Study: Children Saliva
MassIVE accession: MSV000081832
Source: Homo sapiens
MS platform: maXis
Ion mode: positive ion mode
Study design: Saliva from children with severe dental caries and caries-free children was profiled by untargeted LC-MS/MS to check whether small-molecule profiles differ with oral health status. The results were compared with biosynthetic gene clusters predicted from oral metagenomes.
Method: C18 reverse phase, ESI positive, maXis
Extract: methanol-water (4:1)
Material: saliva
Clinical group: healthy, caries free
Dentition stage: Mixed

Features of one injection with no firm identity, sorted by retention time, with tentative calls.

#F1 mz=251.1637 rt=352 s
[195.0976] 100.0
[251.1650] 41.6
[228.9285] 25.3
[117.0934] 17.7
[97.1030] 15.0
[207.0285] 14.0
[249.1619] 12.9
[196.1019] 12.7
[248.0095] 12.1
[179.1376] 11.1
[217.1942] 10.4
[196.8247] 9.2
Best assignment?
Tentative composition C15H23O3+. A better scan would help confirm this. Some main peaks are unassigned, so the spectrum may be mixed.

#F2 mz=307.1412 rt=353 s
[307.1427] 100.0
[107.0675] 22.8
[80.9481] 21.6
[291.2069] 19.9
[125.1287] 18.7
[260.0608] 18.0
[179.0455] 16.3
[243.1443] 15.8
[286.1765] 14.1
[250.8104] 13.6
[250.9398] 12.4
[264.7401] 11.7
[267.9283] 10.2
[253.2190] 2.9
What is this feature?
Tentative composition C15H25NaO3P+. This ion alone may not settle the call.

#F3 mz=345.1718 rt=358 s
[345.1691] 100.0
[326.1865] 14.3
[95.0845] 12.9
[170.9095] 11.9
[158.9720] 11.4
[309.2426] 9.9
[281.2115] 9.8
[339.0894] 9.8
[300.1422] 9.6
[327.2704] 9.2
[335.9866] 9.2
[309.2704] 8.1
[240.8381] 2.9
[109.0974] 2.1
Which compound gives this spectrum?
Tentative composition C15H30NaO5S+.

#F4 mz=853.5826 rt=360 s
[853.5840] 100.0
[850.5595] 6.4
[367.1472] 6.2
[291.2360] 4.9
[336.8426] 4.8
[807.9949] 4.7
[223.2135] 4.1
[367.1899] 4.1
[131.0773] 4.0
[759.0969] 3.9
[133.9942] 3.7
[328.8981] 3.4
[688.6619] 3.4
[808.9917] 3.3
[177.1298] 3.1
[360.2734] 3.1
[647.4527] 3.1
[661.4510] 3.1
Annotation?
Tentative composition C42H86NaO15+. This ion alone may not settle the call.

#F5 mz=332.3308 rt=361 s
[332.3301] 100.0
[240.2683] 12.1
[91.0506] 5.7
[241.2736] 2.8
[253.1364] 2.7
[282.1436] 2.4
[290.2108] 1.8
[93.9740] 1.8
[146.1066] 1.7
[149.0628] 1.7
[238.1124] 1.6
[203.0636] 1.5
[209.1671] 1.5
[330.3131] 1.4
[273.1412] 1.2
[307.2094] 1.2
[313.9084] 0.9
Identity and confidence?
Tentatively Benzyl-dimethyl-tetradecylammonium, CCCCCCCCCCCCCC[N+](C)(C)Cc1ccccc1 or a related isomer (C23H42N, [M]+).

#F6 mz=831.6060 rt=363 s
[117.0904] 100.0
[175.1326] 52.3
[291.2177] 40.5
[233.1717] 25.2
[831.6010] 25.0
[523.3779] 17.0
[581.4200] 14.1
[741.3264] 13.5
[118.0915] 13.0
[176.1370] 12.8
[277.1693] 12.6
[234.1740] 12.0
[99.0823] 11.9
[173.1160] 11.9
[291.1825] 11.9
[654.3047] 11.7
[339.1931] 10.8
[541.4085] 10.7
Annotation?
[M+H]+ of C42H86O15, probably CC(O)COC(C)COC(C)COC(C)COC(C)COC(C)COC(C)COC(C)COC(C)COC(C)COC(C)COC(C)COC(C)COC(C)CO. Class: Organooxygen compounds. Estimated probability 0.71.
Chance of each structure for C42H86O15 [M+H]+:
- CC(O)COC(C)COC(C)COC(C)COC(C)COC(C)COC(C)COC(C)COC(C)COC(C)COC(C)COC(C)COC(C)COC(C)CO, p=71%
- something else, p=29%

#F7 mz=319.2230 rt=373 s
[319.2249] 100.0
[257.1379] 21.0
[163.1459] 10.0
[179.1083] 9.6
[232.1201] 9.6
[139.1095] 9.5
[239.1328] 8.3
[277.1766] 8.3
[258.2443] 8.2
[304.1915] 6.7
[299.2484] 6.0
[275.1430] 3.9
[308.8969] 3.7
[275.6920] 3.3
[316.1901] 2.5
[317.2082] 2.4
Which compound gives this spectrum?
Tentative composition C18H32NaO3+. This ion alone may not settle the call.

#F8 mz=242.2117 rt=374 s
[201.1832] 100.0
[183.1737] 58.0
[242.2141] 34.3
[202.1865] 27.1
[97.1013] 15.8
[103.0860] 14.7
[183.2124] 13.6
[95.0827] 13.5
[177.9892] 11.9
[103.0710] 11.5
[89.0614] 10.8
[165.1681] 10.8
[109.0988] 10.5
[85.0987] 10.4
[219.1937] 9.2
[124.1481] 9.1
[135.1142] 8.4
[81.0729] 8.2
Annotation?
Ion formula C14H28NO2+; adduct and structure open.

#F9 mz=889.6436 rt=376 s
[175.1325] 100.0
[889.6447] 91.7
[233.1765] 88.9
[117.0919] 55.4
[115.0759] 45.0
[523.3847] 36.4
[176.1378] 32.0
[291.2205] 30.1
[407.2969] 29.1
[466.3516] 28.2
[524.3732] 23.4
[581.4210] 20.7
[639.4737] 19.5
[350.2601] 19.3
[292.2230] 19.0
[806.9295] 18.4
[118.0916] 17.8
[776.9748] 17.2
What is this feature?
Fragments with one fitting formula: 117.0919 C6H13O2+, 115.0759 C6H11O2+.

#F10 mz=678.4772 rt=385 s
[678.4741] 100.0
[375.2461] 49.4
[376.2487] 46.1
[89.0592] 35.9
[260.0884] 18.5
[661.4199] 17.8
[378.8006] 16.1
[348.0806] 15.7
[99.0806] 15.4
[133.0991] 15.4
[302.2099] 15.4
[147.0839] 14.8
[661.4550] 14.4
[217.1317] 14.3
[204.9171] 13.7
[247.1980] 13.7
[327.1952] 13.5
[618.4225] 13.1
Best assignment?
Tentative composition C35H68NO11+. A better scan would help confirm this.

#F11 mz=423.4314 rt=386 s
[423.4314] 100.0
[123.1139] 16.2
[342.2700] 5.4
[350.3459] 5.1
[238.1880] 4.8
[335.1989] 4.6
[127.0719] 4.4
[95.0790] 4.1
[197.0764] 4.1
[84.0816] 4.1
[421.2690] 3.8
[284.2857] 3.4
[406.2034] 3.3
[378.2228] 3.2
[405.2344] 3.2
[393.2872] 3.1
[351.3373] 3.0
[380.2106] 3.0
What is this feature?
Tentative composition C27H55N2O+.

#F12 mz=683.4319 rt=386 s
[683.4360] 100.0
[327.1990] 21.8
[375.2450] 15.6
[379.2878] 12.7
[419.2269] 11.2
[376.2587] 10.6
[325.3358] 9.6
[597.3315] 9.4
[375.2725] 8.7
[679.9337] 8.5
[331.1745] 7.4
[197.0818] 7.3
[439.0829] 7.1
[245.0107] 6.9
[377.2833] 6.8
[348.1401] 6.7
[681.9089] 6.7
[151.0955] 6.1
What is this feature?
Tentative composition C35H64NaO11+. This ion alone may not settle the call.

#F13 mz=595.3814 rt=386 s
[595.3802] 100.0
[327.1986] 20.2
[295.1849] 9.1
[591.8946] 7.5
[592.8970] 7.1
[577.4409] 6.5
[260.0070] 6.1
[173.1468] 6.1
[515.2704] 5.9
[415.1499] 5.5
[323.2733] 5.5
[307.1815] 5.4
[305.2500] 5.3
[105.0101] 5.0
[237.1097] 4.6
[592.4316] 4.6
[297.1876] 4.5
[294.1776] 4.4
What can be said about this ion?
Tentative composition C31H56NaO9+. This ion alone may not settle the call.

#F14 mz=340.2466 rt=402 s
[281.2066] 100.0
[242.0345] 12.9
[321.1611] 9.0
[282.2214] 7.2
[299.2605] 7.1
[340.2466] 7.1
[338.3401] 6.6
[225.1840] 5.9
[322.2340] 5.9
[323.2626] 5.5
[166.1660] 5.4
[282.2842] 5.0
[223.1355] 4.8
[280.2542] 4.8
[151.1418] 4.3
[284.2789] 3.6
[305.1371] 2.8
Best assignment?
Tentative composition C19H34NO4+. A better scan would help confirm this. Some main peaks are unassigned, so the spectrum may be mixed.

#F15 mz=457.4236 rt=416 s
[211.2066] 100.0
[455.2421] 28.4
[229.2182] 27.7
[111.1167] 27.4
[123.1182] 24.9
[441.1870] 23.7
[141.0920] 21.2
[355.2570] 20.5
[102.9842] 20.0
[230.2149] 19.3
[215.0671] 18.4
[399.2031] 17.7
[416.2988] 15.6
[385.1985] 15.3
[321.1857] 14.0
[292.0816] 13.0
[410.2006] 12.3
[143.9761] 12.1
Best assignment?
Tentative composition C28H57O4+. A better scan would help confirm this. Some main peaks are unassigned, so the spectrum may be mixed.

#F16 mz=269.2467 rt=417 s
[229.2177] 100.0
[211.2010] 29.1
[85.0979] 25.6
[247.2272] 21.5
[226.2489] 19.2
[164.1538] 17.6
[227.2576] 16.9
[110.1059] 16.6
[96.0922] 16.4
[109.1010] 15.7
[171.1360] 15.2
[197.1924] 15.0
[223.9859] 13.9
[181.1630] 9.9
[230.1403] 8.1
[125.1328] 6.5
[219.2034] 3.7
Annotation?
Ion formula C17H33O2+; adduct and structure open. A better scan would help confirm this. Some main peaks are unassigned, so the spectrum may be mixed.

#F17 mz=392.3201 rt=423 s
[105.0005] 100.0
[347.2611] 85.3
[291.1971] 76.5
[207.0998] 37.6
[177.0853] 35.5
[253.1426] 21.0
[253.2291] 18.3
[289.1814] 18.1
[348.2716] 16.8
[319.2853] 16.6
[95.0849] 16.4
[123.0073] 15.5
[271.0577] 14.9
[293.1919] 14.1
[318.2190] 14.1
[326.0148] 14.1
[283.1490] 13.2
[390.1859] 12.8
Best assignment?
Tentative composition C21H46NO3S+.

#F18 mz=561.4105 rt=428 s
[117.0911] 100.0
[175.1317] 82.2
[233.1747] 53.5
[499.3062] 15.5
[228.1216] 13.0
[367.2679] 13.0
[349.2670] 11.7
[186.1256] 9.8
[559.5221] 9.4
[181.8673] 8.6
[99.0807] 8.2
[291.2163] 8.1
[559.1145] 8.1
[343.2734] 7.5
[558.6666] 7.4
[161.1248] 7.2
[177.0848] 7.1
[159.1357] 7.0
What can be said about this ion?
Candidate ion formulas, none certain: C29H57N2O8+ 0.10. Fragments with one fitting formula: 99.0807 C6H11O+.

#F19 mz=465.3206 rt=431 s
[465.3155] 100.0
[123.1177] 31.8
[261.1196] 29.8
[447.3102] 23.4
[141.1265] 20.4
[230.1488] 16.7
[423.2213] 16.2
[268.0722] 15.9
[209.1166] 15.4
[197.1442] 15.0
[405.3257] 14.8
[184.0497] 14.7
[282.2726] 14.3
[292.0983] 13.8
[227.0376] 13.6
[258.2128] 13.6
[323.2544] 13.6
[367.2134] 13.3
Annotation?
Neutral losses: H2O to 447.3102. Fragments with one fitting formula: 123.1177 C9H15+.

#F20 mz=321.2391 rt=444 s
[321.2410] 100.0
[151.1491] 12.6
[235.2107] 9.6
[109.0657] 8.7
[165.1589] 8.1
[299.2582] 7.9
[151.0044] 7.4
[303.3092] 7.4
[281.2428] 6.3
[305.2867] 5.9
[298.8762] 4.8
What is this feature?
Tentative composition C18H34NaO3+. This ion alone may not settle the call.

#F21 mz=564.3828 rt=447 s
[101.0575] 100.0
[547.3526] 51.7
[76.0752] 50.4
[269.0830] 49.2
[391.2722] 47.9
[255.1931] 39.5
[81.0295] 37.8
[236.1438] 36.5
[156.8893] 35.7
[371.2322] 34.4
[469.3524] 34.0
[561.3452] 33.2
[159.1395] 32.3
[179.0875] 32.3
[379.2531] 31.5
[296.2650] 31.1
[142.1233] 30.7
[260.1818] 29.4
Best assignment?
Candidate ion formulas, none certain: C31H54N3O4S+ 0.10. Neutral losses: NH3 to 547.3526. Fragments with one fitting formula: 142.1233 C8H16NO+, 76.0752 C3H10NO+.

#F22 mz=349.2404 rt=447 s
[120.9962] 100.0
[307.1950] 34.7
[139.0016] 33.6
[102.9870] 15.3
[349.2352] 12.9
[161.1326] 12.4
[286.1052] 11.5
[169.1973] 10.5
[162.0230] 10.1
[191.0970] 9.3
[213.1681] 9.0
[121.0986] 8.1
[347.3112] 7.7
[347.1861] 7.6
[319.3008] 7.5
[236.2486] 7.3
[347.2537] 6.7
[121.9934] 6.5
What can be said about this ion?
Candidate ion formulas, none certain: C18H37O4S+ 0.28. Fragments with one fitting formula: 161.1326 C12H17+.

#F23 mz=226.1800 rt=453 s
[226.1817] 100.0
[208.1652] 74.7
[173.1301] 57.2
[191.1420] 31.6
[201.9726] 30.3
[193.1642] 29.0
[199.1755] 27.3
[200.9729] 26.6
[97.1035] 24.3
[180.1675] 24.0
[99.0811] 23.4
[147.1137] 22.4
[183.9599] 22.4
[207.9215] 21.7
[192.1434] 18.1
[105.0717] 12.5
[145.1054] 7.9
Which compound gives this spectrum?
Tentative composition C13H24NO2+. Some main peaks are unassigned, so the spectrum may be mixed.

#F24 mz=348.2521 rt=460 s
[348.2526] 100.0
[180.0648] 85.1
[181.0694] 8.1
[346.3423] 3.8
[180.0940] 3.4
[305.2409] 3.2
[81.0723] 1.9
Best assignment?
Tentative composition C21H34NO3+. A better scan would help confirm this. Estimated probability 0.88.

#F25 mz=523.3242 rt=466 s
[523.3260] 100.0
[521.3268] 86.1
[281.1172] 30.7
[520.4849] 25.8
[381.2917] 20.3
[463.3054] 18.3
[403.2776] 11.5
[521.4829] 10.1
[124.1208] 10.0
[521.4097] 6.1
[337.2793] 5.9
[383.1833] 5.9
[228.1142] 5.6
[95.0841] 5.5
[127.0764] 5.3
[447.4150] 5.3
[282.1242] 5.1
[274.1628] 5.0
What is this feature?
Ion formula C27H48NaO8+; adduct and structure open. A better scan would help confirm this.
